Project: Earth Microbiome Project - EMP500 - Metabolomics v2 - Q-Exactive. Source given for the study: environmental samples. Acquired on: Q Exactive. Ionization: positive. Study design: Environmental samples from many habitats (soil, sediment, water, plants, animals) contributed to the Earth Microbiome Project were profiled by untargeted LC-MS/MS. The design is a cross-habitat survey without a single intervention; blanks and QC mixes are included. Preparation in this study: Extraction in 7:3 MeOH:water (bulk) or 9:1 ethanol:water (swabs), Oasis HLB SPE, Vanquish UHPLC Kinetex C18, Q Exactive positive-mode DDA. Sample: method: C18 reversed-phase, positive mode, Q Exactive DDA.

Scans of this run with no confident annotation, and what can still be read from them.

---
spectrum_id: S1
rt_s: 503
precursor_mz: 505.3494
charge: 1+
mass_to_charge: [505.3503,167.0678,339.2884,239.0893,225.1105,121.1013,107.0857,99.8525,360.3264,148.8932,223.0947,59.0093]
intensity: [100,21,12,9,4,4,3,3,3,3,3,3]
annotation: ["precursor","C7H12NaO3+","C21H39O3+","C10H16NaO5+","C10H18NaO4+",null,"C8H11+",null,null,null,"C10H16NaO4+",null]
Annotation: Best ion formula, uncertain: C28H50NaO6+. This ion alone may not settle the call.

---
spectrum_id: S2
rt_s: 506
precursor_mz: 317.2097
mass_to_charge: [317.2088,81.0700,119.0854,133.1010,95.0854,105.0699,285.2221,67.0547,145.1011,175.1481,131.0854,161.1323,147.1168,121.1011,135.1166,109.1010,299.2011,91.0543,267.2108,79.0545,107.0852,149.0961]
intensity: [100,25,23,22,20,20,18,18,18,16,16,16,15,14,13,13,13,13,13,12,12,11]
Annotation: Small ions: 161.1323 C12H17+, 149.0961 C10H13O+, 147.1168 C11H15+, 135.1166 C10H15+, 119.0854 C9H11+, 109.1010 C8H13+, 107.0852 C8H11+, 105.0699 C8H9+, 95.0854 C7H11+, 91.0543 C7H7+, 81.0700 C6H9+, 79.0545 C6H7+, 67.0547 C5H7+. Candidate ion formulas, none certain: C18H30NaO3+ (score 0.13, explains 86%). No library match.

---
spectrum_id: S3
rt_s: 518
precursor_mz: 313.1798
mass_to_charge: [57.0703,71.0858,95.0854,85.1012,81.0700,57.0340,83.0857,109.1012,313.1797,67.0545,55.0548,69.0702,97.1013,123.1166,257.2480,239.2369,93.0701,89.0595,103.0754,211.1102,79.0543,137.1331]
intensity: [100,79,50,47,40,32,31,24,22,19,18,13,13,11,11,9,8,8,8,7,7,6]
annotation: ["C4H9+","C5H11+","C7H11+","C6H13+","C6H9+","C3H5O+","C6H11+","C8H13+","precursor","C5H7+","C4H7+","C5H9+","C7H13+","C9H15+",null,null,"C7H9+",null,"C5H11O2+",null,"C6H7+","C10H17+"]
Annotation: Composition C20H25O3+; not identified further. A better scan would help confirm this.

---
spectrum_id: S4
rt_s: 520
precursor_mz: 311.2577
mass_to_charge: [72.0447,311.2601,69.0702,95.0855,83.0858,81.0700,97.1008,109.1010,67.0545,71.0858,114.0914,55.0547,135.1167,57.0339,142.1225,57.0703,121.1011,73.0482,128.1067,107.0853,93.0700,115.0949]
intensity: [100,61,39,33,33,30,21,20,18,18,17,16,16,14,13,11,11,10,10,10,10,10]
annotation: [null,"precursor","C5H9+","C7H11+","C6H11+","C6H9+","C7H13+","C8H13+","C5H7+","C5H11+",null,"C4H7+","C10H15+","C3H5O+",null,"C4H9+",null,null,null,"C8H11+","C7H9+",null]
Annotation: Composition C19H35O3+; not identified further. Class: Glycerolipids.

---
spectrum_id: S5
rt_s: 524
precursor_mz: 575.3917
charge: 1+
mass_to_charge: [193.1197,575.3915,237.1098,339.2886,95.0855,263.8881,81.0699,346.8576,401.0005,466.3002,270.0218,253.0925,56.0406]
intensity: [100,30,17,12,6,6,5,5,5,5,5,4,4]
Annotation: Small ions: 95.0855 C7H11+, 81.0699 C6H9+. No formula scored well. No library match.

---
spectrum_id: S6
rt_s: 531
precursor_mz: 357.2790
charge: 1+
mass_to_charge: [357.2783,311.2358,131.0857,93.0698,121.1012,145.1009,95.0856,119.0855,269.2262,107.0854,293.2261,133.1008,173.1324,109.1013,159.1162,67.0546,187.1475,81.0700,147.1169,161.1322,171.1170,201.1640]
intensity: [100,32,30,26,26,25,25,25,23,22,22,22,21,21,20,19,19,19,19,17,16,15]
annotation: ["precursor",null,null,"C7H9+",null,null,"C7H11+","C9H11+","C20H29+ loss of C4H8O2","C8H11+","C22H29+ loss of C2H8O2",null,"C13H17+","C8H13+","C12H15+","C5H7+","C14H19+","C6H9+","C11H15+","C12H17+","C13H15+","C15H21+"]
Annotation: Composition C24H37O2+; not identified further.

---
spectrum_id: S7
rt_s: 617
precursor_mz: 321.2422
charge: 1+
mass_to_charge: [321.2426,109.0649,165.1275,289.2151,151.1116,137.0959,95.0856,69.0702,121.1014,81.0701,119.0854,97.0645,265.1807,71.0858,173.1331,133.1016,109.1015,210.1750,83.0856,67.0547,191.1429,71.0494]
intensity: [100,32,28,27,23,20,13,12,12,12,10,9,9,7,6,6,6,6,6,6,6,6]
annotation: ["precursor","C7H9O+","C11H17O+",null,"C10H15O+","C9H13O+","C7H11+","C5H9+",null,"C6H9+","C9H11+","C6H9O+","C16H25O3+ loss of C4H8","C5H11+","C13H17+",null,"C8H13+",null,"C6H11+","C5H7+","C13H19O+","C4H7O+"]
Annotation: C20H33O3+; most likely C20H32O3 as [M+H]+. No structure assigned.
